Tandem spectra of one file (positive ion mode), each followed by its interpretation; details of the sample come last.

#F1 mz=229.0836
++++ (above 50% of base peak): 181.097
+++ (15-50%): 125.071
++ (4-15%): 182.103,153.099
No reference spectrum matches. Formula candidates: C7H18O6P+ (39% of fragment height). Retention time: 514 s.

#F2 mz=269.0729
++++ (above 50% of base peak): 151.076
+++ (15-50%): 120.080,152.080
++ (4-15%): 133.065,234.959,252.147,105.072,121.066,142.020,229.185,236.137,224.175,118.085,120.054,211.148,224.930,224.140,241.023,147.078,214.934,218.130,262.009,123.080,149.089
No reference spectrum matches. Formula candidates: C10H13N4O3S+ (59% of fragment height). By mass alone: 118.085 C5H12NO2+. Retention time: 480 s.

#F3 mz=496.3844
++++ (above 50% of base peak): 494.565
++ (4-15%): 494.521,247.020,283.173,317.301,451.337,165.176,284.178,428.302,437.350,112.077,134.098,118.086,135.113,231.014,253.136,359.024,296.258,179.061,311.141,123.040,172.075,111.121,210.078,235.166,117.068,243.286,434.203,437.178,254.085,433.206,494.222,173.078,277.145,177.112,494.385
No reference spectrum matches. Formula: undetermined. By mass alone: 118.086 C5H12NO2+, 112.077 C6H10NO+. Retention time: 745 s.

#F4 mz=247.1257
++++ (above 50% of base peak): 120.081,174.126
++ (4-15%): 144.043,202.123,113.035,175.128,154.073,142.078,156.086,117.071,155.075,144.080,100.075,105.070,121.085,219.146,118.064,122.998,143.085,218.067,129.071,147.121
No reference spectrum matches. Formula candidates: C14H19N2S+ (59% of fragment height). Retention time: 548 s.

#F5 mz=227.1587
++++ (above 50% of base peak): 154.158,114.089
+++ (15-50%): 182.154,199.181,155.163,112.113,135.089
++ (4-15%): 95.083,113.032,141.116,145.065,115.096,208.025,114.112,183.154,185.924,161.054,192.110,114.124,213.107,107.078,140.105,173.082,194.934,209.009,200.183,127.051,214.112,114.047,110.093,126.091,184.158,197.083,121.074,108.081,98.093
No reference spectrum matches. Formula: undetermined. By mass alone: 154.158 C10H20N+, 112.113 C7H14N+. Retention time: 561 s.

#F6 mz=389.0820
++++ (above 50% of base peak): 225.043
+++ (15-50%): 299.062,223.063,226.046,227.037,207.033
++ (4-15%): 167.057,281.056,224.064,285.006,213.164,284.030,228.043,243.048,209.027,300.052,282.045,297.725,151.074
Reads as siloxane background ion. Retention time: 675 s.

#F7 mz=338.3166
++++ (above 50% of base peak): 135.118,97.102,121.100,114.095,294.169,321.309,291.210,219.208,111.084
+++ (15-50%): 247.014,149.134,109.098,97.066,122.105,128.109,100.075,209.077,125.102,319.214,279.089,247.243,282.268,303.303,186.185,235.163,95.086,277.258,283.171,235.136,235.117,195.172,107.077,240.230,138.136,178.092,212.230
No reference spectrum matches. Formula: undetermined. By mass alone: 149.134 C11H17+, 135.118 C10H15+, 97.102 C7H13+. Retention time: 1167 s.

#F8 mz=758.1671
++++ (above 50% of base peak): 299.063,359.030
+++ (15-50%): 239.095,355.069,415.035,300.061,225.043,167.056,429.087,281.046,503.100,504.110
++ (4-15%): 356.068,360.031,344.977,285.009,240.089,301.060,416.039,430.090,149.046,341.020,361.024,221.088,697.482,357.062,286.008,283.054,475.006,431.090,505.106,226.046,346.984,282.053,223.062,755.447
Reads as siloxane background ion. Retention time: 784 s.

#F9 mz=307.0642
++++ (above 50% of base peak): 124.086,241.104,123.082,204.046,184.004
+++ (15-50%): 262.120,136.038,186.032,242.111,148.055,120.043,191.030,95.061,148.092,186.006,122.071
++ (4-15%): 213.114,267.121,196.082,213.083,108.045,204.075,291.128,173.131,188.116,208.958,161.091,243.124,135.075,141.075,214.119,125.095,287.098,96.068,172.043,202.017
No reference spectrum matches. Formula: undetermined. By mass alone: 123.082 C8H11O+, 95.061 C5H7N2+. Retention time: 521 s.

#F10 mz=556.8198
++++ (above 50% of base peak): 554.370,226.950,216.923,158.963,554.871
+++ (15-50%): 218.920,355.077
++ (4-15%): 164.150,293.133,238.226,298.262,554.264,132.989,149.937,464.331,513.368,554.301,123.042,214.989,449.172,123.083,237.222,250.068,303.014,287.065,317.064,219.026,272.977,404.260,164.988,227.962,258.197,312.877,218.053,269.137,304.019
Reads as inorganic or metal-containing ion. This scan alone may not settle the call. Retention time: 1212 s.

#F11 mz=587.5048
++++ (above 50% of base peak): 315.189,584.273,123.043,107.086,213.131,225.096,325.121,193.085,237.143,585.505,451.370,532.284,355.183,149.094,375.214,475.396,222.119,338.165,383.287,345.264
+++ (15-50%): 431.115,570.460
Tentative composition C38H67O4+. This scan alone may not settle the call. Retention time: 828 s.

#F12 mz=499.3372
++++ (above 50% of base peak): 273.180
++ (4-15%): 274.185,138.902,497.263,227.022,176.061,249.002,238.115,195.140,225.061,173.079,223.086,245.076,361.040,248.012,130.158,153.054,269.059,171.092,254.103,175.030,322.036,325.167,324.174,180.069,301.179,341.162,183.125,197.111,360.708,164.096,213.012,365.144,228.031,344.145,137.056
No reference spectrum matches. Formula candidates: C26H47N2O7+ (80% of fragment height). By mass alone: 130.158 C8H20N+. Retention time: 838 s.

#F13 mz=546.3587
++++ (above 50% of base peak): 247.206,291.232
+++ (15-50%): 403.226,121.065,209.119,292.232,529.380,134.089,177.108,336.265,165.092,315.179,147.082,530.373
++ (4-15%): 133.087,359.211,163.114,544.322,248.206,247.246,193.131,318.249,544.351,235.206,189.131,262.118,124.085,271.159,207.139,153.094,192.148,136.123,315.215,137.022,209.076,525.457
Tentative composition C26H54NNaO7P+. This spectrum alone may not be enough to confirm it. Retention time: 692 s.

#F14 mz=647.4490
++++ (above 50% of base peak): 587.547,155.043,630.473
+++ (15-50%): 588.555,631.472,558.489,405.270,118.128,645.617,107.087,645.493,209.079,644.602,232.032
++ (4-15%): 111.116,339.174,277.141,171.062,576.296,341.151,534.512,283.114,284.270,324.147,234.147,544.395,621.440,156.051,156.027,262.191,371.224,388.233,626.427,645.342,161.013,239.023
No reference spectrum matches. Formula: undetermined. By mass alone: 111.116 C8H15+, 107.087 C8H11+. Retention time: 823 s.

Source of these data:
Organism listed for the study: Colostethus panamansis
MS platform: maXis
Extract: ethyl acetate
Setting: dorsal skin
Medium: R2A broth
Study: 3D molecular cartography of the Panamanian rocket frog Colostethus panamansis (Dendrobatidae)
